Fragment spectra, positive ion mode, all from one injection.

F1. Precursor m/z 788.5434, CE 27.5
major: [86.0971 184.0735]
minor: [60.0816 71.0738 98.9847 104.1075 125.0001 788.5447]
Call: Likely the lipid PS 36:2 (C42H78NO10P, [M+H]+). Confidence 0.83.
Annotated peaks: 60.0816 = C3H10N+; 86.0971 = C5H12N+; 125.0001 = C2H6O4P+; 184.0735 = C5H15NO4P+; 788.5447 = precursor

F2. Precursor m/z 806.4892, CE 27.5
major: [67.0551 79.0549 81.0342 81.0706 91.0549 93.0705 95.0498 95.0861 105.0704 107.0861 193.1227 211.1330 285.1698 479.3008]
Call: By mass alone: 107.0861 C8H11+, 105.0704 C8H9+, 95.0861 C7H11+, 95.0498 C6H7O+, 93.0705 C7H9+.

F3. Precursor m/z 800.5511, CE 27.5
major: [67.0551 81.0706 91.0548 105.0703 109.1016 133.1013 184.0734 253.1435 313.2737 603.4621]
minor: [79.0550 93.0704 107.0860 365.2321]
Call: By mass alone: 133.1013 C10H13+, 109.1016 C8H13+, 107.0860 C8H11+, 105.0703 C8H9+, 93.0704 C7H9+, 91.0548 C7H7+. Possible markers: 91.0548 (benzyl or tropylium).

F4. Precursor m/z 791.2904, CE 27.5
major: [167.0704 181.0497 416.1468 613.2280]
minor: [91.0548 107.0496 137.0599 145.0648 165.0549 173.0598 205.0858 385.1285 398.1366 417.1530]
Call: Tentative composition C42H47O15+. Confidence 0.74.
Annotated peaks: 91.0548 = C7H7+; 107.0496 = C7H7O+; 137.0599 = C8H9O2+; 145.0648 = C10H9O+; 165.0549 = C9H9O3+; 167.0704 = C9H11O3+; 173.0598 = C11H9O2+; 181.0497 = C9H9O4+; 205.0858 = C12H13O3+; 385.1285 = C21H21O7+; 416.1468 = C22H24O8+•; 613.2280 = C32H37O12+ loss of C10H10O3

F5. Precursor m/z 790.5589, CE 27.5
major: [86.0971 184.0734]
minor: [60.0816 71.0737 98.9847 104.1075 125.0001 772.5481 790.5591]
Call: Tentatively the lipid PC 34:2;O2 (C42H80NO10P, [M+H]+). Confidence 0.64.
Annotated peaks: 60.0816 = C3H10N+; 86.0971 = C5H12N+; 98.9847 = H4O4P+; 125.0001 = C2H6O4P+; 184.0734 = C5H15NO4P+; 772.5481 = C42H79NO9P+ loss of H2O; 790.5591 = precursor

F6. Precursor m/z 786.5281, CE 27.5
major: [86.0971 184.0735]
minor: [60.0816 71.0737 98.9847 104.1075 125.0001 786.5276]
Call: Likely the lipid PC 34:4;O2 (C42H76NO10P, [M+H]+). Confidence 0.80.
Annotated peaks: 60.0816 = C3H10N+; 86.0971 = C5H12N+; 98.9847 = H4O4P+; 125.0001 = C2H6O4P+; 184.0735 = C5H15NO4P+; 786.5276 = precursor

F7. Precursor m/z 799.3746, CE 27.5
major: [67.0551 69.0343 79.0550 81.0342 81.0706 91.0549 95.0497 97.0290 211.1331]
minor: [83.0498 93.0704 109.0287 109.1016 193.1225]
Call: By mass alone: 109.1016 C8H13+, 109.0287 C6H5O2+, 97.0290 C5H5O2+, 95.0497 C6H7O+, 93.0704 C7H9+, 91.0549 C7H7+. Possible markers: 91.0549 (benzyl or tropylium).

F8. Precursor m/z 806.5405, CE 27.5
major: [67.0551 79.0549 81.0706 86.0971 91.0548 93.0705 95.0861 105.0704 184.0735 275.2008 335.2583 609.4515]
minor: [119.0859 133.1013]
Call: By mass alone: 133.1013 C10H13+, 119.0859 C9H11+, 105.0704 C8H9+, 95.0861 C7H11+, 93.0705 C7H9+, 91.0548 C7H7+. Possible markers: 91.0548 (benzyl or tropylium).

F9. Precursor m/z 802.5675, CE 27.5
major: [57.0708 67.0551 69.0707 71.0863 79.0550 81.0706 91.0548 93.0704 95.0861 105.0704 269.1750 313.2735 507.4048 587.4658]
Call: By mass alone: 105.0704 C8H9+, 95.0861 C7H11+, 93.0704 C7H9+, 91.0548 C7H7+. Possible markers: 91.0548 (benzyl or tropylium).

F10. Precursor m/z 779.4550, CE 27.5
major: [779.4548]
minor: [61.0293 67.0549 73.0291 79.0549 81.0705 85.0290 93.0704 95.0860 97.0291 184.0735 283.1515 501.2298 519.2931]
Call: By mass alone: 95.0860 C7H11+, 93.0704 C7H9+, 85.0290 C4H5O2+, 81.0705 C6H9+.

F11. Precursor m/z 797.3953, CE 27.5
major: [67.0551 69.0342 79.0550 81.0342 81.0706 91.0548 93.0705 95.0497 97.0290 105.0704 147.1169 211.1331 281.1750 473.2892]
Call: Tentative composition C40H61O16+. Confidence 0.76.
Annotated peaks: 67.0551 = C5H7+; 69.0342 = C4H5O+; 79.0550 = C6H7+; 81.0342 = C5H5O+; 81.0706 = C6H9+; 91.0548 = C7H7+; 93.0705 = C7H9+; 95.0497 = C6H7O+; 97.0290 = C5H5O2+; 105.0704 = C8H9+; 147.1169 = C11H15+; 211.1331 = C12H19O3+; 281.1750 = C16H25O4+; 473.2892 = C28H41O6+

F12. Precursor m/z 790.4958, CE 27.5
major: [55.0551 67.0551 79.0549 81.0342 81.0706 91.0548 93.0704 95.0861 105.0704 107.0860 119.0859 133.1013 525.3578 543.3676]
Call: By mass alone: 133.1013 C10H13+, 119.0859 C9H11+, 107.0860 C8H11+, 105.0704 C8H9+, 95.0861 C7H11+, 93.0704 C7H9+, 91.0548 C7H7+. Possible markers: 91.0548 (benzyl or tropylium).

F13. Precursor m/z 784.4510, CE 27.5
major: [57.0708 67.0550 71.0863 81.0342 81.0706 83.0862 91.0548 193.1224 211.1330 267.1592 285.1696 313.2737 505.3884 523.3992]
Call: Tentatively the lipid SQDG 28:2;O2 (C37H66O14S, [M+NH4]+). Confidence 0.72.
Annotated peaks: 57.0708 = C4H9+; 67.0550 = C5H7+; 71.0863 = C5H11+; 81.0342 = C5H5O+; 81.0706 = C6H9+; 83.0862 = C6H11+; 91.0548 = C7H7+; 193.1224 = C12H17O2+; 211.1330 = C12H19O3+; 267.1592 = C15H23O4+; 285.1696 = C15H25O5+; 313.2737 = C19H37O3+; 505.3884 = C31H53O5+

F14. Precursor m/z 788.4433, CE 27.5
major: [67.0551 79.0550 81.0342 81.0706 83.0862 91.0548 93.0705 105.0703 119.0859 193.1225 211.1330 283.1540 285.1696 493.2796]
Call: Ion C39H66NO15+, likely [M+NH4]+ of C39H62O15; structure open. Confidence 0.78.
Annotated peaks: 67.0551 = C5H7+; 79.0550 = C6H7+; 81.0342 = C5H5O+; 81.0706 = C6H9+; 83.0862 = C6H11+; 91.0548 = C7H7+; 93.0705 = C7H9+; 105.0703 = C8H9+; 119.0859 = C9H11+; 193.1225 = C12H17O2+; 211.1330 = C12H19O3+; 283.1540 = C15H23O5+; 285.1696 = C15H25O5+; 493.2796 = C27H41O8+

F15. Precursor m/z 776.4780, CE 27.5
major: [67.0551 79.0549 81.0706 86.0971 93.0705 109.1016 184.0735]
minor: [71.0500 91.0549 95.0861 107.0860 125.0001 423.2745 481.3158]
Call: By mass alone: 109.1016 C8H13+, 107.0860 C8H11+, 95.0861 C7H11+, 93.0705 C7H9+, 91.0549 C7H7+. Possible markers: 91.0549 (benzyl or tropylium).

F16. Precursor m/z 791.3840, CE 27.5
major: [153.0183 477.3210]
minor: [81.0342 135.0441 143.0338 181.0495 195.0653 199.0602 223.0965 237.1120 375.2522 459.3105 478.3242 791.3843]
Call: By mass alone: 153.0183 C7H5O4+, 143.0338 C6H7O4+.

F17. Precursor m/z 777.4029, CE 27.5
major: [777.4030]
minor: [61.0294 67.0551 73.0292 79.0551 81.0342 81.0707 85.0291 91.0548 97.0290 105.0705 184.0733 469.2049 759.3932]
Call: Mass differences fit H2O to 759.3932. By mass alone: 105.0705 C8H9+, 97.0290 C5H5O2+, 91.0548 C7H7+. Possible markers: 91.0548 (benzyl or tropylium).

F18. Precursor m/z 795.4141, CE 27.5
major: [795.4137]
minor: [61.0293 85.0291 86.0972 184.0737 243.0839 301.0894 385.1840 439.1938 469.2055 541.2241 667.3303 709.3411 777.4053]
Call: Mass differences fit H2O to 777.4053.

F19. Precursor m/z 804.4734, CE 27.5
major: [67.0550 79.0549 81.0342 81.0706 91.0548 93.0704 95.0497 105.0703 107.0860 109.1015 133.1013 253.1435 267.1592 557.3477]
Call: Ion C40H70NO15+, likely [M+NH4]+ of C40H66O15; structure open. Confidence 0.81.
Annotated peaks: 67.0550 = C5H7+; 79.0549 = C6H7+; 81.0342 = C5H5O+; 81.0706 = C6H9+; 91.0548 = C7H7+; 93.0704 = C7H9+; 95.0497 = C6H7O+; 105.0703 = C8H9+; 107.0860 = C8H11+; 109.1015 = C8H13+; 133.1013 = C10H13+; 253.1435 = C14H21O4+; 267.1592 = C15H23O4+

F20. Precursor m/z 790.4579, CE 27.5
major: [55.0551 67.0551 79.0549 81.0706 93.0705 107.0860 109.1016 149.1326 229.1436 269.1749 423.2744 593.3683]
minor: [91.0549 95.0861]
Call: Ion C39H68NO15+, likely [M+NH4]+ of C39H64O15; structure open. Confidence 0.77.
Annotated peaks: 55.0551 = C4H7+; 67.0551 = C5H7+; 79.0549 = C6H7+; 81.0706 = C6H9+; 91.0549 = C7H7+; 93.0705 = C7H9+; 95.0861 = C7H11+; 107.0860 = C8H11+; 109.1016 = C8H13+; 149.1326 = C11H17+; 229.1436 = C12H21O4+; 269.1749 = C15H25O4+; 423.2744 = C24H39O6+; 593.3683 = C33H53O9+ loss of C6H15NO6

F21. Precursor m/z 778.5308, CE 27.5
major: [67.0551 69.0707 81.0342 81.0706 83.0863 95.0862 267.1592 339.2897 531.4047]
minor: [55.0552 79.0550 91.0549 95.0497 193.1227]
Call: By mass alone: 95.0862 C7H11+, 95.0497 C6H7O+.

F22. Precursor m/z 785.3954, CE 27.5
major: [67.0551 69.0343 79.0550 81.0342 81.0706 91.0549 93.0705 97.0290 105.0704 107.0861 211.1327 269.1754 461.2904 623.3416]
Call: Tentative composition C39H61O16+. Confidence 0.63.
Annotated peaks: 67.0551 = C5H7+; 69.0343 = C4H5O+; 79.0550 = C6H7+; 81.0342 = C5H5O+; 81.0706 = C6H9+; 91.0549 = C7H7+; 93.0705 = C7H9+; 97.0290 = C5H5O2+; 105.0704 = C8H9+; 107.0861 = C8H11+; 211.1327 = C12H19O3+; 269.1754 = C15H25O4+; 461.2904 = C27H41O6+

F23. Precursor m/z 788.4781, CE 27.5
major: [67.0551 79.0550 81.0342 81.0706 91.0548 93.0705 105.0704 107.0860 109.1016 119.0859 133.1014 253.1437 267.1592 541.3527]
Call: By mass alone: 133.1014 C10H13+, 119.0859 C9H11+, 109.1016 C8H13+, 107.0860 C8H11+, 105.0704 C8H9+, 93.0705 C7H9+, 91.0548 C7H7+. Possible markers: 91.0548 (benzyl or tropylium). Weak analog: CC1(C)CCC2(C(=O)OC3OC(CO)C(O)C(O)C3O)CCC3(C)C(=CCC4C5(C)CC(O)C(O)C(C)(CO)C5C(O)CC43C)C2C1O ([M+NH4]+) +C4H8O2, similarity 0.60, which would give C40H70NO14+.

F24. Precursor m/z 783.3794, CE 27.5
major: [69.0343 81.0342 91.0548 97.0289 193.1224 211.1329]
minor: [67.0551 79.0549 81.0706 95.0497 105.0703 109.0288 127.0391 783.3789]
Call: By mass alone: 127.0391 C6H7O3+, 109.0288 C6H5O2+, 105.0703 C8H9+, 97.0289 C5H5O2+, 95.0497 C6H7O+, 91.0548 C7H7+. Possible markers: 91.0548 (benzyl or tropylium).

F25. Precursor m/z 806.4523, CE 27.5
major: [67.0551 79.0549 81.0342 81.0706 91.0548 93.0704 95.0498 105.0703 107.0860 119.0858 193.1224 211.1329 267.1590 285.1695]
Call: Tentative composition C39H68NO16+. Confidence 0.77.
Annotated peaks: 67.0551 = C5H7+; 79.0549 = C6H7+; 81.0342 = C5H5O+; 81.0706 = C6H9+; 91.0548 = C7H7+; 93.0704 = C7H9+; 95.0498 = C6H7O+; 105.0703 = C8H9+; 107.0860 = C8H11+; 119.0858 = C9H11+; 193.1224 = C12H17O2+; 211.1329 = C12H19O3+; 267.1590 = C15H23O4+; 285.1695 = C15H25O5+

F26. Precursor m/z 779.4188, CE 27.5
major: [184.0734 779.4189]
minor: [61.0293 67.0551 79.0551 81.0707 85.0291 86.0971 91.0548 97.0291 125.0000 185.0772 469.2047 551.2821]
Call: By mass alone: 97.0291 C5H5O2+, 91.0548 C7H7+, 86.0971 C5H12N+.

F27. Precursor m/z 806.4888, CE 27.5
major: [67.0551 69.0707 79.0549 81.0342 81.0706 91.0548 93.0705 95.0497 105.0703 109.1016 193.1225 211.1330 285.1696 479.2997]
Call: By mass alone: 109.1016 C8H13+, 105.0703 C8H9+, 95.0497 C6H7O+, 93.0705 C7H9+, 91.0548 C7H7+. Possible markers: 91.0548 (benzyl or tropylium).

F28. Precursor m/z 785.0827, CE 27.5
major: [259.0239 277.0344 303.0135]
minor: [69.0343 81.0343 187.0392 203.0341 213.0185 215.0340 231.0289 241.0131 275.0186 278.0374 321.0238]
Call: Ion C34H25O22+, likely [M+H]+ of C34H24O22; structure open. Class: Tannins. Confidence 0.93.
Chance of each structure for C34H24O22 [M+H]+: 0.30 Pedunculagin, O=C1OCC2OC(O)C3OC(=O)c4cc(O)c(O)c(O)c4-c4c(cc(O)c(O)c4O)C(=O)OC3C2OC(=O)c2cc(O)c(O)c(O)c2-c2c1cc(O)c(O)c2O; 0.70 none of these
Annotated peaks: 187.0392 = C11H7O3+; 203.0341 = C11H7O4+; 215.0340 = C12H7O4+; 231.0289 = C12H7O5+; 259.0239 = C13H7O6+; 277.0344 = C13H9O7+

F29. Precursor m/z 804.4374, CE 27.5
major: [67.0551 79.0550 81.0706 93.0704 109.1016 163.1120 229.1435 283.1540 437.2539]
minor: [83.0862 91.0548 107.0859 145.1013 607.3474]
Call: Tentative composition C39H66NO16+. Confidence 0.59.
Annotated peaks: 67.0551 = C5H7+; 79.0550 = C6H7+; 81.0706 = C6H9+; 83.0862 = C6H11+; 91.0548 = C7H7+; 93.0704 = C7H9+; 107.0859 = C8H11+; 109.1016 = C8H13+; 145.1013 = C11H13+; 163.1120 = C11H15O+; 229.1435 = C12H21O4+; 283.1540 = C15H23O5+; 437.2539 = C24H37O7+; 607.3474 = C33H51O10+ loss of C6H15NO6

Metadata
Source given for the study: Syzygium hancei
Mass spectrometer: Q Exactive
Data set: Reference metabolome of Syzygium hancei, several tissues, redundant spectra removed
